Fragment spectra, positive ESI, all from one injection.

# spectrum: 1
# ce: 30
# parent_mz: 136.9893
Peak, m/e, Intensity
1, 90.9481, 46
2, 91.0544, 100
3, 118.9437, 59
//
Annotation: Likely inorganic or metal-containing ion. RT = 20.3 min

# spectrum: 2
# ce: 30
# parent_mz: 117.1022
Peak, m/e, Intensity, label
1, 55.9354, 6, 
2, 56.0502, 7, C3H6N+ (loss of C2H7NO)
3, 58.0660, 9, C3H8N+ (loss of C2H5NO)
4, 59.0739, 7, 
5, 70.0661, 38, C4H8N+ (loss of CH5NO)
6, 71.0499, 6, C4H7O+ (loss of CH6N2)
7, 72.0452, 66, C3H6NO+ (loss of C2H7N)
8, 74.0608, 5, C3H8NO+ (loss of C2H5N)
9, 84.0455, 11, 
10, 84.9605, 100, 
11, 88.0760, 33, C4H10NO+ (loss of CH3N)
12, 102.9708, 9, 
13, 115.0542, 5, 
//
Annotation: Ion C5H13N2O+, likely [M+H]+ of C5H12N2O; structure open. The spectrum may be mixed. RT = 20.3 min.
Candidates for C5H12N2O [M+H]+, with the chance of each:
Tetramethylurea, CN(C)C(=O)N(C)C: 55%
not listed: 45%

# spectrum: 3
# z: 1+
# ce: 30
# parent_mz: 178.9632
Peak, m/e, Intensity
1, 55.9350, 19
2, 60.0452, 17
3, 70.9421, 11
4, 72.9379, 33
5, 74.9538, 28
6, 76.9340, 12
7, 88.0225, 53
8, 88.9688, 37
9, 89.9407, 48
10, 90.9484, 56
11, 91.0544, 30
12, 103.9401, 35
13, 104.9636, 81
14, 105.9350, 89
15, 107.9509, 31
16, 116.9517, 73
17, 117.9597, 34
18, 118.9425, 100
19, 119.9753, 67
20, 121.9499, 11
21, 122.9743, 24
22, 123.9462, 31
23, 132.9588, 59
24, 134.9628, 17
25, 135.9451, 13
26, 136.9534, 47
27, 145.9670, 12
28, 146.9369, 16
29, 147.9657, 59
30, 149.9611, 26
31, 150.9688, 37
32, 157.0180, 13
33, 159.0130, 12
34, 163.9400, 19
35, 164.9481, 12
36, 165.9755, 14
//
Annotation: Likely inorganic or metal-containing ion. RT = 20.3 min

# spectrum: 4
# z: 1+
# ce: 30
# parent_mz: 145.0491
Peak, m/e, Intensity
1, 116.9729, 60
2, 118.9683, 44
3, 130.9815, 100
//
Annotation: Ion formula probably C6H9O4+. Possibly formed in the source. Much of the strong signal is not assigned to this ion. RT = 20.3 min

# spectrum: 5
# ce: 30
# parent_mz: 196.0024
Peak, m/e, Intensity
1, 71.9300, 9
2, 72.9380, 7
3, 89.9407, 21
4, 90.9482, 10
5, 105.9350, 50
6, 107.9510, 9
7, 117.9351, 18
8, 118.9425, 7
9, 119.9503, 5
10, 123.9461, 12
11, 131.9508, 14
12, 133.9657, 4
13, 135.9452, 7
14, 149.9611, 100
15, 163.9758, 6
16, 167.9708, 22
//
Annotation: Likely inorganic or metal-containing ion. RT = 20.3 min

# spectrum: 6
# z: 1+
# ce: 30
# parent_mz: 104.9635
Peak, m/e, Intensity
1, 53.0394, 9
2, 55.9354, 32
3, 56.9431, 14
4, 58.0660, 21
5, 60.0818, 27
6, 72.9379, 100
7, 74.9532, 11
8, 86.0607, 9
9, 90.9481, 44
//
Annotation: Reads as iron adduct ion (FeCH5O2+). RT = 20.3 min

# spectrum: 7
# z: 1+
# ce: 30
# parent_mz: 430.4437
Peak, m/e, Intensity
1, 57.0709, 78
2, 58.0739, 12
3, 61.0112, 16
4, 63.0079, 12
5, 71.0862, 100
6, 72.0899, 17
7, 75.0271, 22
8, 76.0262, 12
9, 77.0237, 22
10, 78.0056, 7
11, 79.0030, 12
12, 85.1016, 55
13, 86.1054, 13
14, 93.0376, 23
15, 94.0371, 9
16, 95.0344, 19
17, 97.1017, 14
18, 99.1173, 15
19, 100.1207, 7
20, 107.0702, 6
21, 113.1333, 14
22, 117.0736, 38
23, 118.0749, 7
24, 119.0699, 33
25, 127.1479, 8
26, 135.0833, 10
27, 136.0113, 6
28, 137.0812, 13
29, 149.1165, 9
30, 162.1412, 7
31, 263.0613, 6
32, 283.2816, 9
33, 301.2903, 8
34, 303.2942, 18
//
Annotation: Fragments with one fitting formula: 137.0812 C5H13O4+, 113.1333 C8H17+, 107.0702 C4H11O3+, 99.1173 C7H15+, 97.1017 C7H13+, 85.1016 C6H13+, 77.0237 C2H5O3+, 71.0862 C5H11+. RT = 20.3 min

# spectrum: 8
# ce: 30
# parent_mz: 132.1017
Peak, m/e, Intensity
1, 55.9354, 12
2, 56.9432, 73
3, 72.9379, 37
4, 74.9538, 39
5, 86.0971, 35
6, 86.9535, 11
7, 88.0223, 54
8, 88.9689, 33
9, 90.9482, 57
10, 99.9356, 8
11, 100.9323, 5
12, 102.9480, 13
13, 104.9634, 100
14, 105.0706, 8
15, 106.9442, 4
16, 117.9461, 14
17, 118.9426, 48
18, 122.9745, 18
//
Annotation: The ion is C6H14NO2+. Much of the strong signal is not assigned to this ion. RT = 20.3 min

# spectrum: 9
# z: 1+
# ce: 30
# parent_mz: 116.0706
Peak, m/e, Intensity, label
1, 56.0502, 15, C3H6N+ (loss of C2H4O2)
2, 70.0662, 100, C4H8N+ (loss of CH2O2)
3, 71.0499, 13, C4H7O+ (loss of CH3NO)
4, 72.0452, 45, C3H6NO+ (loss of C2H4O)
5, 84.0455, 36, C4H6NO+ (loss of CH4O)
6, 84.9605, 61, 
7, 88.0761, 79, C4H10NO+ (loss of CO)
8, 99.0443, 8, C5H7O2+ (loss of NH3)
9, 116.0708, 59, precursor
//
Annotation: Ion C5H10NO2+, likely [M+H]+ of C5H9NO2; structure open. RT = 20.3 min

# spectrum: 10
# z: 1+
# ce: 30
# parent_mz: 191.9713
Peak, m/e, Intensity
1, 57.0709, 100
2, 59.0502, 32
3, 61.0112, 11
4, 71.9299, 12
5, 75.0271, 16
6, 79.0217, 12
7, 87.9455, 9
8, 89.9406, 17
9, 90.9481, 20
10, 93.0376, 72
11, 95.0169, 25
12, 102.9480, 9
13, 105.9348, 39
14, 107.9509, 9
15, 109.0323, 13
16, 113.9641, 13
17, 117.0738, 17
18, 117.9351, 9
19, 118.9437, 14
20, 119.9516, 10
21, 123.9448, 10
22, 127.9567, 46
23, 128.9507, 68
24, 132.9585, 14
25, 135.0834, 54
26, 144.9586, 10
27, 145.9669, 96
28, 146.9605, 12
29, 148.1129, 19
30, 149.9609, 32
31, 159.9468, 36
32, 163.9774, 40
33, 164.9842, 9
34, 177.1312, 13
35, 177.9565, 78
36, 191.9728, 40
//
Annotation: Likely inorganic or metal-containing ion. RT = 20.3 min

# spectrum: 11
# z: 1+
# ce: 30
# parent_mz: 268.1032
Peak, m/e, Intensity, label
1, 81.0707, 4, C6H9+ (loss of C4H5N5O4)
2, 95.0863, 6, C7H11+ (loss of C3H3N5O4)
3, 136.0625, 100, C5H6N5+ (loss of C5H8O4)
4, 253.8799, 8, 
5, 268.1060, 6, precursor
//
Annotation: [M+H]+ of C10H13N5O4; best candidate, uncertain: Adenosine, Nc1ncnc2c1ncn2C1OC(CO)C(O)C1O. RT = 20.3 min.
Candidates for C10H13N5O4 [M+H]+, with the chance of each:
Adenosine, Nc1ncnc2c1ncn2C1OC(CO)C(O)C1O: 54%
not listed: 46%

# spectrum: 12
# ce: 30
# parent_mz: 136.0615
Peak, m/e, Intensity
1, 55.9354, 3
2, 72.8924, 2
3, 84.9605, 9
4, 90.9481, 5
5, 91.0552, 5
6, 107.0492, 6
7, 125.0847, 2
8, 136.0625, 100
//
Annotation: Ion formula probably C5H6N5+. Possibly formed in the source. RT = 20.3 min

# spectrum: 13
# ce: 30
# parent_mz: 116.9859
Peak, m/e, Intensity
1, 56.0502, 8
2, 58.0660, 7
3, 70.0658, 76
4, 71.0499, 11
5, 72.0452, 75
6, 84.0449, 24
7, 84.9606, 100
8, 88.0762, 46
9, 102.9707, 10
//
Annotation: Mass differences fit CH4O to 84.9606. RT = 20.3 min

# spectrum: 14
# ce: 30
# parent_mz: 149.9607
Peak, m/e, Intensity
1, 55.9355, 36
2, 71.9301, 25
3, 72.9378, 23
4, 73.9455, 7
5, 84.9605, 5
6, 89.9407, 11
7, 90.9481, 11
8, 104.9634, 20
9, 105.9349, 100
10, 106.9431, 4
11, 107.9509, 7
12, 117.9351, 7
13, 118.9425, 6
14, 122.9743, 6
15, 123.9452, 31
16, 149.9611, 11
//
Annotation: Likely inorganic or metal-containing ion. RT = 20.3 min

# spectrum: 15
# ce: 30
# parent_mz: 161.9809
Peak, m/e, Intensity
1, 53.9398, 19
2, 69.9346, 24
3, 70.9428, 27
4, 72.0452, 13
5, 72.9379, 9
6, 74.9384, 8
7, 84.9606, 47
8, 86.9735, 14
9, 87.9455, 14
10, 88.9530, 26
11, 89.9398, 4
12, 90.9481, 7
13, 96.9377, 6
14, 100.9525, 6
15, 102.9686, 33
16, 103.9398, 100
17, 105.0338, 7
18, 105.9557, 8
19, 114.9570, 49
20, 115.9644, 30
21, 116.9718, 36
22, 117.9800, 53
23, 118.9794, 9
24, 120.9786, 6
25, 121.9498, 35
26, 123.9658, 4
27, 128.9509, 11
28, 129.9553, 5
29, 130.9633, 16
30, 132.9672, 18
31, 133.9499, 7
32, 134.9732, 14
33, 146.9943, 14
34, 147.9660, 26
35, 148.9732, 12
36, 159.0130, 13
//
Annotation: Likely inorganic or metal-containing ion. RT = 20.3 min

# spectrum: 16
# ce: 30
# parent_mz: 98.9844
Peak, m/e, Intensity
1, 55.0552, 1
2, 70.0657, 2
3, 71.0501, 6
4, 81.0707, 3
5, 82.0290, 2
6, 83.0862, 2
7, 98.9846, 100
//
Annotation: Unassigned. RT = 20.3 min

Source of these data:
Sample origin: Homo sapiens
MS platform: Agilent 6545 QTOF
Preparation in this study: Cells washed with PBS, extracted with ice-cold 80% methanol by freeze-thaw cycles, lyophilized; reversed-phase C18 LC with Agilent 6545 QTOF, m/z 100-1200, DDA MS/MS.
Sample: genotype: control (empty vector); material: breast cancer cells; strain: MDA-MB-231; extract: 80% methanol; chromatography: Reversed phase; Agilent InfityLab Poroshell 120 SB-C18 (100 x 2.1mm, 2.7um)
Study: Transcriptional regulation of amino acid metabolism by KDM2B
